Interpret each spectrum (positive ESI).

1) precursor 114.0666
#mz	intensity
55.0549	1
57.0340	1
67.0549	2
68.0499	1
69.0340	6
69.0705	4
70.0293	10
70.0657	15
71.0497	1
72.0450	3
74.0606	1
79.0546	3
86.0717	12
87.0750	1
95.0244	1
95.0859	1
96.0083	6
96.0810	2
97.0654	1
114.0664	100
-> Likely formula C4H7N3O ([M+H]+, ion C4H8N3O+). Eluted at 0.0 min.

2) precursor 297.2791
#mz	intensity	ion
55.0550	65	C4H7+
57.0706	75	C4H9+
60.0450	9
67.0549	49	C5H7+
69.0705	100	C5H9+
71.0862	43	C5H11+
79.0547	26	C6H7+
81.0704	68	C6H9+
83.0497	7	C5H7O+
83.0860	70	C6H11+
85.1016	20	C6H13+
93.0703	41	C7H9+
95.0859	68	C7H11+
97.0652	21	C6H9O+
97.1015	51	C7H13+
99.0807	7	C6H11O+
103.0757	8	C5H11O2+
107.0858	29	C8H11+
109.1013	31	C8H13+
111.0806	11	C7H11O+
111.1172	19	C8H15+
121.1013	33	C9H13+
123.1169	15	C9H15+
125.0963	10	C8H13O+
135.1168	36	C10H15+
136.0618	9
139.1118	8	C9H15O+
149.1325	25	C11H17+
153.1274	7	C10H17O+
163.1483	16	C12H19+
177.1636	9
191.1801	7
246.2297	8
247.2416	44	C18H31+ (CH6O2 lost)
248.2452	9
265.2520	33	C18H33O+ (CH4O lost)
-> A weak lead: FA 18:1 methyl ester, C19H36O2, [M+H]+. Eluted at 0.2 min.

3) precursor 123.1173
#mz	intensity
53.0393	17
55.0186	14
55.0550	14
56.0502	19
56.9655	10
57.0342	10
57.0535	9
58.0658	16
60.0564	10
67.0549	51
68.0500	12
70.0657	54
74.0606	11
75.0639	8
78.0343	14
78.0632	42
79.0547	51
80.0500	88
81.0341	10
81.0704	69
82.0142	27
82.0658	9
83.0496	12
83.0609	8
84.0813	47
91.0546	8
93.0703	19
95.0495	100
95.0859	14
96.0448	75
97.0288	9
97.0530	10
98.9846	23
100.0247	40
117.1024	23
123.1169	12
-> Precursor loses C2H4 to 95.0859, C3H6 to 81.0704, C4H8 to 67.0549, C5H8 to 55.0550. Fragments with one fitting formula: 95.0859 C7H11+, 93.0703 C7H9+, 81.0704 C6H9+, 79.0547 C6H7+, 67.0549 C5H7+, 55.0550 C4H7+, 53.0393 C4H5+. No confident formula. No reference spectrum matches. Eluted at 0.2 min.

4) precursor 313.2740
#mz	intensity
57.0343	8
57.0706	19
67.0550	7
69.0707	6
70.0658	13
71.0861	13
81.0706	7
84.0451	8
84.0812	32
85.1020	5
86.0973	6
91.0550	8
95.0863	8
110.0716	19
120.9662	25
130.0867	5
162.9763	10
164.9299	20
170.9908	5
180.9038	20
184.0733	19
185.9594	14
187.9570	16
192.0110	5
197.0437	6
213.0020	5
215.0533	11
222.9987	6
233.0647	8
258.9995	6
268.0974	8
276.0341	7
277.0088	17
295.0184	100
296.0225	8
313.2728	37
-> Fragments with one fitting formula: 95.0863 C7H11+, 91.0550 C7H7+, 86.0973 C5H12N+, 85.1020 C6H13+, 84.0812 C5H10N+, 84.0451 C4H6NO+, 81.0706 C6H9+, 71.0861 C5H11+, 70.0658 C4H8N+, 69.0707 C5H9+, 67.0550 C5H7+, 57.0706 C4H9+, 57.0343 C3H5O+. No confident formula. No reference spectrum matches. Eluted at 0.2 min.

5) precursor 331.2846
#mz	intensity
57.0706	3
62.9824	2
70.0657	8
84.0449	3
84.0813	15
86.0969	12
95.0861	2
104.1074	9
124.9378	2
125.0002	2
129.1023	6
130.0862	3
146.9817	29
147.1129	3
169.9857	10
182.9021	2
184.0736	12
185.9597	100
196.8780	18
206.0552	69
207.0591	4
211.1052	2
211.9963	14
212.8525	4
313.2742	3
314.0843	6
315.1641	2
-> Fragments with one fitting formula: 104.1074 C5H14NO+, 86.0969 C5H12N+, 84.0813 C5H10N+, 70.0657 C4H8N+. No confident formula. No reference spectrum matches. Eluted at 0.2 min.

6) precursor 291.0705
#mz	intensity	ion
60.0563	3
70.0657	8	C4H8N+
72.0813	2
84.0813	5	C5H10N+
112.8960	2
116.0707	2
118.0864	31
122.9246	4
136.0484	2
159.0277	100	C5H4N4NaO+
160.0317	5
169.9858	7
170.0327	2
175.0017	5
175.1188	11
180.9041	3
291.0707	16	precursor
-> [M+Na]+ of C10H12N4O5, probably Inosine, O=c1nc[nH]c2c1ncn2C1OC(CO)C(O)C1O. Class: Purine nucleosides. Eluted at 0.3 min.
Candidates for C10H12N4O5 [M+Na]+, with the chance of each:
Inosine, O=c1nc[nH]c2c1ncn2C1OC(CO)C(O)C1O 0.70
Allopurinol riboside, OCC1OC(n2ncc3c(O)ncnc32)C(O)C1O 0.04
not listed 0.26

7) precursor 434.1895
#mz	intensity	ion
58.0657	5	C3H8N+
70.0657	29	C4H8N+
72.0814	29	C4H10N+
84.0447	7	C4H6NO+
84.0812	30	C5H10N+
86.0968	17	C5H12N+
104.1073	86	C5H14NO+
105.1106	7
110.0715	6	C5H8N3+
112.0394	8	C5H6NO2+
112.1122	10	C7H14N+
112.8961	6
124.9999	10
127.0866	27	C6H11N2O+
129.1022	10	C6H13N2O+
147.1127	5	C6H15N2O2+
159.0590	7	C6H11N2OS+
169.0970	26	C8H13N2O2+
169.9855	10
175.1190	5	C6H15N4O2+
180.9035	13
184.0732	6
185.9597	68
196.8779	32
198.8760	7
201.0692	15	C8H13N2O2S+
201.9336	26
208.0130	7
212.8518	43
214.8497	8
221.0185	9
258.1096	44	C11H20N3S2+
259.1134	9
280.0914	14
310.9622	7
434.1883	100	precursor
-> Tentative composition C17H32N5O4S2+. This scan alone may not settle the call. Eluted at 0.3 min.

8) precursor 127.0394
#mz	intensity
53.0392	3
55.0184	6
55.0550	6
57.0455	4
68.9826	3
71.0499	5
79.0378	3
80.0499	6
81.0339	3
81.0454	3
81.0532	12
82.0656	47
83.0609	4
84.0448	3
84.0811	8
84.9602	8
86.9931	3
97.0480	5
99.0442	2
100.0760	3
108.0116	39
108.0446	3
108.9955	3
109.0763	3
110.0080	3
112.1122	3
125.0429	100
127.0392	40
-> Tentative composition C6H7O3+. This scan alone may not settle the call. Much of the strong signal is not assigned to this ion. Eluted at 0.4 min.

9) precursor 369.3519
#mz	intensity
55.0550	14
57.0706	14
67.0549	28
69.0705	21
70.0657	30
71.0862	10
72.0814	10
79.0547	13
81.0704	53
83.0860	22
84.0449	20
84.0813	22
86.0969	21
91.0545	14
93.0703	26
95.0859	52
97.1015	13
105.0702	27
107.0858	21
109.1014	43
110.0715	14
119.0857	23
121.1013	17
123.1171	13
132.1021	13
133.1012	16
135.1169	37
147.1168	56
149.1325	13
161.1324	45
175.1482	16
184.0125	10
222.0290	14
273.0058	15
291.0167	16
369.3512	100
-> Fragments with one fitting formula: 161.1324 C12H17+, 149.1325 C11H17+, 147.1168 C11H15+, 135.1169 C10H15+, 133.1012 C10H13+, 123.1171 C9H15+, 121.1013 C9H13+, 119.0857 C9H11+, 110.0715 C5H8N3+, 109.1014 C8H13+, 107.0858 C8H11+, 105.0702 C8H9+, 97.1015 C7H13+, 95.0859 C7H11+, 93.0703 C7H9+, 91.0545 C7H7+, 86.0969 C5H12N+, 84.0813 C5H10N+, 84.0449 C4H6NO+, 83.0860 C6H11+, 81.0704 C6H9+, 79.0547 C6H7+, 72.0814 C4H10N+, 71.0862 C5H11+, 70.0657 C4H8N+, 69.0705 C5H9+, 67.0549 C5H7+, 57.0706 C4H9+, 55.0550 C4H7+. No confident formula. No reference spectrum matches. Eluted at 0.4 min.

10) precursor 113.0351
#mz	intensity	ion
68.0502	2
69.0705	1
70.0293	37	C3H4NO+ (HNCO lost)
70.0657	1
71.0326	1
72.0449	1
86.0716	5
87.0443	1
95.0244	4	C4H3N2O+ (H2O lost)
96.0084	23	C4H2NO2+ (NH3 lost)
113.0347	100	precursor
-> [M+H]+ of C4H4N2O2, probably Uracil, O=c1cc[nH]c(=O)[nH]1. Class: Diazines. Eluted at 0.4 min.
Candidates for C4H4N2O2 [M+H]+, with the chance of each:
Uracil, O=c1cc[nH]c(=O)[nH]1 0.83
not listed 0.17

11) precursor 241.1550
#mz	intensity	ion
55.0550	1	C4H7+
58.0659	14	C3H8N+
70.0657	20	C4H8N+
72.0814	4	C4H10N+
74.0065	2
74.0242	2	C2H4NO2+
81.0340	1	C5H5O+
82.0656	4	C5H8N+
84.0449	2	C4H6NO+
84.0813	19	C5H10N+
86.0969	3	C5H12N+
98.0969	1	C6H12N+
98.9846	3
104.1074	2	C5H14NO+
110.0715	4
114.0664	2
116.0708	1	C5H10NO2+
120.0115	3
126.0655	1
128.0707	6	C6H10NO2+
128.1071	3	C7H14NO+
129.1024	2	C6H13N2O+
130.0862	2	C6H12NO2+
136.0758	1	C8H10NO+
137.0459	6
137.0793	2
141.1022	2	C7H13N2O+
145.0970	3	C6H13N2O2+ (C6H8O lost)
151.9834	2
156.0764	1
165.0643	1
166.0019	4
184.0125	4
196.0966	4	C10H14NO3+ (C2H7N lost)
216.9786	2
241.1544	100	precursor
-> Tentative composition C12H21N2O3+. Eluted at 0.4 min.

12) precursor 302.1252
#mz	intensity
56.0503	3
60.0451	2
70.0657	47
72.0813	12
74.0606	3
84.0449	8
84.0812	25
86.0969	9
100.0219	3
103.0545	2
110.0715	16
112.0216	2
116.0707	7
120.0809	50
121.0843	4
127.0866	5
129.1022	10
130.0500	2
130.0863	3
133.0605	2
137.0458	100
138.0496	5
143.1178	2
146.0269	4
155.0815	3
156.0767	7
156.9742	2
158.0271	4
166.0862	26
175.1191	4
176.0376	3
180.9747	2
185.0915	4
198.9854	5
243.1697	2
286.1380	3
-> Ranked ion formulas (unconfirmed): C14H16N5O3+ (score 0.51, explains 86%). The first would be C14H15N5O3 as [M+H]+. Assuming C14H16N5O3+: fragments: 166.0862 C9H12NO2+, 156.0767 C6H10N3O2+, 137.0458 C5H5N4O+, 127.0866 C6H11N2O+, 120.0809 C8H10N+, 116.0707 C5H10NO2+, 110.0715 C5H8N3+, 84.0812 C5H10N+, 84.0449 C4H6NO+, 72.0813 C4H10N+, 70.0657 C4H8N+. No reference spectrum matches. Eluted at 0.4 min.

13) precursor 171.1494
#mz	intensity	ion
55.0549	27	C4H7+
55.9351	15
56.0502	9	C3H6N+
67.0548	9	C5H7+
69.0340	9	C4H5O+
69.0705	13	C5H9+
70.0657	55	C4H8N+
72.0450	57	C3H6NO+ (C6H13N lost)
72.0814	67	C4H10N+ (C5H9NO lost)
81.0704	9	C6H9+ (C3H10N2O lost)
83.0860	21	C6H11+ (C3H8N2O lost)
84.0449	18	C4H6NO+ (C5H13N lost)
84.0813	47	C5H10N+ (C4H9NO lost)
85.0289	100
86.0969	93	C5H12N+ (C4H7NO lost)
86.9932	11
89.0714	47	C3H9N2O+ (C6H10 lost)
90.9036	11
92.0498	16	C6H6N+ (C3H13NO lost)
93.0577	21	C6H7N+•
98.9846	14
105.9351	8
110.0716	14
113.0599	18
116.0708	9
124.0870	25
126.0550	13
128.9508	40
130.0499	9
131.9298	16
132.1020	12
137.0596	14
143.1175	9	C7H15N2O+ (C2H4 lost)
149.9405	11
155.0702	21
171.1492	48	precursor
-> Tentative composition C9H19N2O+. Eluted at 0.5 min.

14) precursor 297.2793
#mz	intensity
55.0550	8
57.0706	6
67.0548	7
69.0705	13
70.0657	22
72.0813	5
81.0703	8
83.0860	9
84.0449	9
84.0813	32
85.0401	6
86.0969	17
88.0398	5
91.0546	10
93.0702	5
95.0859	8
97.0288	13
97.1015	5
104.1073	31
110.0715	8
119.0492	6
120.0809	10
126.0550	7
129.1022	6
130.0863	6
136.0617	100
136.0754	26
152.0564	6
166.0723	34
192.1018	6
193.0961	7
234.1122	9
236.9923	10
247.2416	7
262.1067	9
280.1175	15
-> Fragments with one fitting formula: 97.1015 C7H13+, 97.0288 C5H5O2+, 95.0859 C7H11+, 93.0702 C7H9+, 91.0546 C7H7+, 88.0398 C3H6NO2+, 86.0969 C5H12N+, 85.0401 C3H5N2O+, 84.0813 C5H10N+, 84.0449 C4H6NO+, 83.0860 C6H11+, 81.0703 C6H9+, 72.0813 C4H10N+, 70.0657 C4H8N+, 69.0705 C5H9+, 67.0548 C5H7+, 57.0706 C4H9+, 55.0550 C4H7+. No confident formula. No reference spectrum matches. Eluted at 0.5 min.

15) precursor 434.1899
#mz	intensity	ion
56.0502	6	C3H6N+
58.0658	4	C3H8N+
60.0450	5	C2H6NO+
70.0657	46	C4H8N+
72.0814	34	C4H10N+
74.0064	7	C2H4NS+
74.0607	6	C3H8NO+
76.0221	8	C2H6NS+
84.0448	19	C4H6NO+
84.0812	31	C5H10N+
86.0969	24	C5H12N+
99.0555	4	C4H7N2O+
101.0711	3	C4H9N2O+
102.0554	4	C4H8NO2+
104.0529	6	C4H10NS+
107.9938	6	C2H6NS2+
110.0716	7	C5H8N3+
110.0964	3	C7H12N+
112.0395	12	C5H6NO2+
112.1124	8	C7H14N+
120.0809	11	C8H10N+
127.0395	5	C6H7O3+
127.0867	27	C6H11N2O+
129.1021	14	C6H13N2O+
130.0497	8	C5H8NO3+
137.0456	4
143.1181	3	C7H15N2O+
151.0865	4	C8H11N2O+
159.0587	8	C6H11N2OS+
166.0863	4	C9H12NO2+
169.0971	27	C8H13N2O2+
179.0486	5	C5H11N2O3S+
201.0691	15	C8H13N2O2S+
240.1707	4	C12H22N3O2+
323.1573	5	C12H27N4O2S2+
434.1884	100	precursor
-> Tentative composition C17H32N5O4S2+. This scan alone may not settle the call. Eluted at 0.7 min.

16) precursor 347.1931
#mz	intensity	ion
55.0548	5	C4H7+
56.0502	14	C3H6N+
60.0451	14	C2H6NO+
69.0704	5	C5H9+
70.0293	5	C3H4NO+
70.0657	91	C4H8N+
72.0813	39	C4H10N+
74.0606	15	C3H8NO+
84.0448	30	C4H6NO+
84.0812	61	C5H10N+
85.0289	11	C4H5O2+
85.0846	6
86.0968	100	C5H12N+
87.0557	7	C3H7N2O+
98.0605	7	C5H8NO+
102.0552	9	C4H8NO2+
104.0531	14
110.0713	15	C5H8N3+
112.0870	7	C5H10N3+
115.0867	5	C5H11N2O+
116.0708	16	C5H10NO2+
120.0809	22	C8H10N+
129.1023	23	C6H13N2O+
130.0501	9	C5H8NO3+
130.0864	7	C6H12NO2+
136.0618	58	C4H10NO4+
143.1176	5	C7H15N2O+
146.0621	5
148.0604	7	C5H10NO4+
152.0568	8
158.0925	6	C6H12N3O2+
171.1491	6	C9H19N2O+
173.1285	11	C8H17N2O2+
175.1190	16	C6H15N4O2+
201.1235	11	C9H17N2O3+
229.1184	6	C10H17N2O4+
-> Tentatively Gln-Leu-Ser, CC(C)CC(NC(=O)C(N)CCC(N)=O)C(=O)NC(CO)C(=O)O or a related isomer (C14H26N4O6, [M+H]+). Eluted at 0.7 min.

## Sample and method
Source: Mus musculus
Acquired on: Q Exactive Plus
Preparation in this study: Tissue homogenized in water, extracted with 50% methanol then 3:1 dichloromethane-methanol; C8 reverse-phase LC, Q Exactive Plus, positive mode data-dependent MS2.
Sample metadata: treatment: none (uninfected); health: uninfected; intestine segment position: B; time: 10 days of treatment; material: large intestine tissue
Title: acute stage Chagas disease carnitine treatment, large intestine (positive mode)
